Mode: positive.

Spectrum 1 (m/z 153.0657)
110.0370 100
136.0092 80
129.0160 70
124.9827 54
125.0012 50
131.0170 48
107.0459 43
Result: Ion formula probably C7H9N2O2+. Observed at 0.5 min.

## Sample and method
Species: Homo sapiens
Mass spectrometer: maXis
Study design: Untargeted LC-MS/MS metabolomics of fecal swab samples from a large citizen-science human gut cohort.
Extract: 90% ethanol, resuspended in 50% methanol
Material: feces
Clinical group: healthy
Project: AmericanGut3K dataset
Tags: Fecal
